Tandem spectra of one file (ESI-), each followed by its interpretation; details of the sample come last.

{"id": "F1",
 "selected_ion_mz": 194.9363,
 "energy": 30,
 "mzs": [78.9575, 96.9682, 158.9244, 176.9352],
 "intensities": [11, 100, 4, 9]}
Reads as inorganic or metal-containing ion. Estimated probability 0.80. The spectrum may be mixed. RT = 77 s

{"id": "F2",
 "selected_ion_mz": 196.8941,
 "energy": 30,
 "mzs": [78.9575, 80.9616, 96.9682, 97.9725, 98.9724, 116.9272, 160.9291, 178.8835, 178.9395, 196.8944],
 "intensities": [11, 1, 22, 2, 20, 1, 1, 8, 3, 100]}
Reads as inorganic or metal-containing ion. Estimated probability 0.80. RT = 77 s

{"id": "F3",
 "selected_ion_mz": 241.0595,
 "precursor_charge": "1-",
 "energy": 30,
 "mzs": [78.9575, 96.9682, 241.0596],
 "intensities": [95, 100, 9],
 "ion": ["O3P-", "H2O4P-", "C6H14N2O6P- precursor"]}
C6H14N2O6P-; most likely C6H15N2O6P as [M-H]-. No structure assigned. Estimated probability 0.96. RT = 77 s.
Possible structures for C6H15N2O6P [M-H]- (probability): NCCCNC(COP(=O)(O)O)C(=O)O (in silico) 0.06; 5-phosphonooxy-lysine, NCC(CCC(N)C(=O)O)OP(=O)(O)O 0.05; something else 0.89

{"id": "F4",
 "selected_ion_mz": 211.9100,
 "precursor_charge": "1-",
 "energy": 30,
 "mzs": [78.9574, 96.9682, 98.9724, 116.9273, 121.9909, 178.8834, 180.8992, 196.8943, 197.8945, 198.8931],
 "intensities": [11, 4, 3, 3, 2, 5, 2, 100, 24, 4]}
Reads as inorganic or metal-containing ion. Estimated probability 0.80. RT = 77 s

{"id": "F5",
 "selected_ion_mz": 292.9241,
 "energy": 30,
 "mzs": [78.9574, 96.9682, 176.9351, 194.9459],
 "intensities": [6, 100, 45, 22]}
Reads as inorganic or metal-containing ion. Estimated probability 0.80. RT = 77 s

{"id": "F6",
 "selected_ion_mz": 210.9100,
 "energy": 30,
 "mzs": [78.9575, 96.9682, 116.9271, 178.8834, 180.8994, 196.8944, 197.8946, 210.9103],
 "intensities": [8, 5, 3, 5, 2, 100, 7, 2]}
Reads as inorganic or metal-containing ion. Estimated probability 0.80. RT = 77 s

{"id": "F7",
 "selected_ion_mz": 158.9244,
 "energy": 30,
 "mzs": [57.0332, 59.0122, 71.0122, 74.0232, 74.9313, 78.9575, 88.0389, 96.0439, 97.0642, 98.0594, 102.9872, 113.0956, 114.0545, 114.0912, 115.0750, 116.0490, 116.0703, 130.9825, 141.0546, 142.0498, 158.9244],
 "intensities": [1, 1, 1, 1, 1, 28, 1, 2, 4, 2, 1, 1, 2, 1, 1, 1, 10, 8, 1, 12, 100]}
Best ion formula, uncertain: CH3O3S3-. This spectrum alone may not be enough to confirm it. RT = 78 s

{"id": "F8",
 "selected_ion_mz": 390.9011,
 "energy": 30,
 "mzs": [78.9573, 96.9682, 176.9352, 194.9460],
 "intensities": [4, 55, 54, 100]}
Reads as inorganic or metal-containing ion. Estimated probability 0.80. RT = 78 s

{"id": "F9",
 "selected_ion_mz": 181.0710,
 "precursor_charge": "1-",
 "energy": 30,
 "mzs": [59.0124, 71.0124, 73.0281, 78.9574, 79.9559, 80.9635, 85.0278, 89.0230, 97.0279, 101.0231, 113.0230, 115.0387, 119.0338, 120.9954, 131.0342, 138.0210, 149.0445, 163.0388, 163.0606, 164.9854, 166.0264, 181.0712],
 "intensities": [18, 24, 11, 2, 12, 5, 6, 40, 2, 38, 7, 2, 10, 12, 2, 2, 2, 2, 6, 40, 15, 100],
 "ion": ["C2H3O2-", "C3H3O2-", "C3H5O2-", "", "", "", "C4H5O2-", "C3H5O3-", "C5H5O2-", "C4H5O3-", "C5H5O3-", "C5H7O3-", "C4H7O4-", "", "C5H7O4-", "", "C5H9O5-", "", "C6H11O5-", "", "", "C6H13O6- precursor"]}
[M-H]- of C6H14O6; a weak lead is Mannitol, OCC(O)C(O)C(O)C(O)CO or something close to it. Class: Organooxygen compounds. Estimated probability 0.57. RT = 78 s.
Possible structures for C6H14O6 [M-H]- (probability): Mannitol, OCC(O)C(O)C(O)C(O)CO 0.57; 2-(hydroxymethyl)pentane-1,2,3,4,5-pentol, OCC(O)C(O)C(O)(CO)CO 0.08; OCOCC(O)C(O)C(O)CO 0.07; 4-(hydroxymethoxy)pentane-1,2,3,5-tetrol, OCOC(CO)C(O)C(O)CO 0.06; hexane-1,1,2,4,5,6-hexol, OCC(O)C(O)CC(O)C(O)O 0.06; something else 0.16

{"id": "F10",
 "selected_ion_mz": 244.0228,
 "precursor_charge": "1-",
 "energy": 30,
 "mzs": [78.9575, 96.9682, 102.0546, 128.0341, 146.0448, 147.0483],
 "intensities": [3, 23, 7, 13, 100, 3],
 "ion": ["", "H2O4P-", "C4H8NO2-", "C5H6NO3-", "C5H8NO4-", ""]}
Best ion formula, uncertain: C5H11NO8P-. Class: Carboxylic acids and derivatives. Estimated probability 0.72. RT = 78 s

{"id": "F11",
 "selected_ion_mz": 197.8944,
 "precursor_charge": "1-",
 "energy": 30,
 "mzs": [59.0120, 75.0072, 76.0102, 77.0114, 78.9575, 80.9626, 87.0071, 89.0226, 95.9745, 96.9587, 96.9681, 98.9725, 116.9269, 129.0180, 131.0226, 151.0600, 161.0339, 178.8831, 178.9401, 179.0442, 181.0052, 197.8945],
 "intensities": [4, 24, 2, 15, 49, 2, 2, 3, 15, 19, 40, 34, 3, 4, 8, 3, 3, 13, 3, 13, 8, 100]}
Reads as inorganic or metal-containing ion. This scan alone may not settle the call. Estimated probability 0.78. RT = 79 s

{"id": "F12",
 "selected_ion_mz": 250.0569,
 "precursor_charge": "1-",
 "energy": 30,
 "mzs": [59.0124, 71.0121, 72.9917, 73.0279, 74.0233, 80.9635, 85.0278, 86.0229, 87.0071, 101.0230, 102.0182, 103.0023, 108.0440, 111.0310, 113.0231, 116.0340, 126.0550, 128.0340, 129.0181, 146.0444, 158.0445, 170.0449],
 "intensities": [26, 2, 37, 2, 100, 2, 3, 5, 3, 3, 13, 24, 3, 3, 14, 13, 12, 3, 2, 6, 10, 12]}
Mass differences fit C6H8O6 to 74.0233. Formula candidates: C8H12NO8- 0.79. The first would be C8H13NO8 as [M-H]-. Under C8H12NO8-: assigned ions: 170.0449 C7H8NO4-, 158.0445 C6H8NO4-, 146.0444 C5H8NO4-, 126.0550 C6H8NO2-, 116.0340 C4H6NO3-, 113.0231 C5H5O3-, 103.0023 C3H3O4-, 102.0182 C3H4NO3-, 86.0229 C3H4NO2-, 74.0233 C2H4NO2-, 72.9917 C2HO3-, 59.0124 C2H3O2-. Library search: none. RT = 79 s

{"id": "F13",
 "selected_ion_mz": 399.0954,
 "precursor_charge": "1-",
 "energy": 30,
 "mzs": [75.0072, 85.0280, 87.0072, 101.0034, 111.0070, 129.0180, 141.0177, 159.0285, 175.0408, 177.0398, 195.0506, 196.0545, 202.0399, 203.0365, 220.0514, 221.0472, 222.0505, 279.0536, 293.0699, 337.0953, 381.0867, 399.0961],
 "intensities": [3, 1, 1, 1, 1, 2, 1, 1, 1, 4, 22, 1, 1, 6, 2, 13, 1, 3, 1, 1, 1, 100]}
Low-mass fragments fit 75.0072 C2H3O3-. Formula candidates: C15H19N4O7S- 0.43. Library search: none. RT = 80 s

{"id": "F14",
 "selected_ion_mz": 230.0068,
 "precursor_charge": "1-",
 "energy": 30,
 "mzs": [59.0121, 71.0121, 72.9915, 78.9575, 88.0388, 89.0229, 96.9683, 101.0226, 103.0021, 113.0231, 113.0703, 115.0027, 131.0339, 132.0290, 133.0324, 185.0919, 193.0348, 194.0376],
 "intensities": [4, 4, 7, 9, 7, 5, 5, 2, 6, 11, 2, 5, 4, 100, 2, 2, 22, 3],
 "ion": ["", "", "C2HO3-", "O3P-", "C3H6NO2-", "C3H5O3-", "H2O4P-", "", "C3H3O4-", "", "", "C4H3O4-", "", "C4H6NO4-", "", "", "", ""]}
C4H9NO8P-; most likely C4H10NO8P as [M-H]-. No structure assigned. Class: Carboxylic acids and derivatives. Estimated probability 0.82. RT = 80 s.
Possible structures for C4H10NO8P [M-H]- (probability): 2-amino-3,4-dihydroxy-4-phosphonooxybutanoic acid, NC(C(=O)O)C(O)C(O)OP(=O)(O)O 0.28; NC(CC(O)(O)OP(=O)(O)O)C(=O)O (in silico) 0.08; something else 0.64

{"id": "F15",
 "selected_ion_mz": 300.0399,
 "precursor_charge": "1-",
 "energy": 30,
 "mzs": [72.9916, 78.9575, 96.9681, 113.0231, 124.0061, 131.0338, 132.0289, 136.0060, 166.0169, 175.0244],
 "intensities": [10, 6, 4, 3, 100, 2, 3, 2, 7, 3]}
Mass differences fit C6H8O6 to 124.0061. Formula candidates: C8H16NO7P2- 0.70. Under C8H16NO7P2-: main product ions: 78.9575 O3P-, 72.9916 C2HO3-. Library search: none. RT = 80 s

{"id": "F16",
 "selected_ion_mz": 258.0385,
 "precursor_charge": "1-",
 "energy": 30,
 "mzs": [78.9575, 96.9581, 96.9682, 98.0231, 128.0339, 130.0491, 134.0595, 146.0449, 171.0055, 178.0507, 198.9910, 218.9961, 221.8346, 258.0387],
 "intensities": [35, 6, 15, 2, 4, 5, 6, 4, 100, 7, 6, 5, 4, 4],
 "ion": ["O3P-", "", "H2O4P-", "", "", "C5H8NO3-", "", "", "C3H8O6P-", "", "", "", "", "C6H13NO8P- precursor"]}
Tentatively glycero-3-phosphoserine, NC(COP(=O)(O)OCC(O)CO)C(=O)O (C6H14NO8P, [M-H]-). Class: Glycerophospholipids. Estimated probability 0.61. RT = 81 s.
Possible structures for C6H14NO8P [M-H]- (probability): glycero-3-phosphoserine, NC(COP(=O)(O)OCC(O)CO)C(=O)O 0.61; NC(COP(=O)(O)OC(CO)CO)C(=O)O 0.05; something else 0.34

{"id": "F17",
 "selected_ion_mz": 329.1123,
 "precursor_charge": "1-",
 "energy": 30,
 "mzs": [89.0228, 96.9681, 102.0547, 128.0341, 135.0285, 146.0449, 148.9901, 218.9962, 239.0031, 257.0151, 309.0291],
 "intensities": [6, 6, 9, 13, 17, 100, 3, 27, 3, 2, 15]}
Low-mass fragments fit 102.0547 C4H8NO2-, 89.0228 C3H5O3-. No formula scored well. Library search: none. RT = 81 s

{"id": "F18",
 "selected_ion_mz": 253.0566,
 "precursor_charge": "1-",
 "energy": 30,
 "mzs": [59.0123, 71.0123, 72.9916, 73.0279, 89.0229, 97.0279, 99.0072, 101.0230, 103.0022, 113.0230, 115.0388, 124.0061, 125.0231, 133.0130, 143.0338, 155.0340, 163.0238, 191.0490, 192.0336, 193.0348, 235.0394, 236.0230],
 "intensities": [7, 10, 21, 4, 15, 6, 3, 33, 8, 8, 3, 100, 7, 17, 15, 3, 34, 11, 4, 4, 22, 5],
 "ion": ["C2H3O2-", "C3H3O2-", "C2HO3-", "C3H5O2-", "C3H5O3-", "C5H5O2-", "", "C4H5O3-", "C3H3O4-", "C5H5O3-", "", "", "C6H5O3-", "C4H5O5-", "C6H7O4-", "", "C5H7O6-", "", "", "C6H9O7-", "", ""]}
The ion is C8H13O9-. Class: Organooxygen compounds. Another ion of the same compound would help confirm this. Estimated probability 0.98. RT = 81 s

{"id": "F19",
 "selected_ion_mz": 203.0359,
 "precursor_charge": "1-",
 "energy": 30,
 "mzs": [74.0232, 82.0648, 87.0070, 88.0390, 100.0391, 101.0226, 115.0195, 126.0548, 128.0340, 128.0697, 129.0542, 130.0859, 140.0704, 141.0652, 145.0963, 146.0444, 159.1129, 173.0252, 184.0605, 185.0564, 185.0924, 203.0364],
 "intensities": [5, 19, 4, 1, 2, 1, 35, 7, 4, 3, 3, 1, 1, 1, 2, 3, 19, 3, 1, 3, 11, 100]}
Low-mass fragments fit 87.0070 C3H3O3-. No formula scored well. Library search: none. RT = 83 s

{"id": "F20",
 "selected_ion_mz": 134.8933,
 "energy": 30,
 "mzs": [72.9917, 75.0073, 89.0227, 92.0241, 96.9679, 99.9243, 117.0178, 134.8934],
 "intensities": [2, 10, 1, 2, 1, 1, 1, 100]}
No formula scored well. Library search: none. RT = 83 s

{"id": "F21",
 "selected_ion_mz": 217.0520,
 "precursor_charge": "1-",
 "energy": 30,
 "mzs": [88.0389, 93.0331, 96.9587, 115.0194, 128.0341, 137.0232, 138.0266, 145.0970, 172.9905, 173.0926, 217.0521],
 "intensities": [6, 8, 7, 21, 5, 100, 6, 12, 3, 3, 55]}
Formula candidates: C9H13O4S- 0.53. The first would be C9H14O4S as [M-H]-. Under C9H13O4S-: assigned ions: 137.0232 C7H5O3-, 96.9587 HO4S-, 93.0331 C6H5O-. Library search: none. RT = 84 s

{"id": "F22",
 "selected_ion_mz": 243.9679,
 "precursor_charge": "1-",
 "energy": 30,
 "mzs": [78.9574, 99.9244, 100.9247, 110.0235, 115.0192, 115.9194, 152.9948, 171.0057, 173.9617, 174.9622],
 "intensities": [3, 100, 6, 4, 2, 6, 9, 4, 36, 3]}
Reads as inorganic or metal-containing ion. Estimated probability 0.80. RT = 85 s

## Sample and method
Organism: Mus musculus
Mass spectrometer: Thermo Q Exactive Orbitrap
Study design: Mice underwent unilateral renal ischemia-reperfusion (UIR) or sham surgery, then received FG4592 or vehicle daily for 18 days. Kidney metabolomes at day 21 were compared to study the AKI to CKD transition and the effect of FG4592.
Sample: time: day 21 after surgery; material: kidney; treatment: sham surgery; strain: C57BL/6; method: negative mode
Title: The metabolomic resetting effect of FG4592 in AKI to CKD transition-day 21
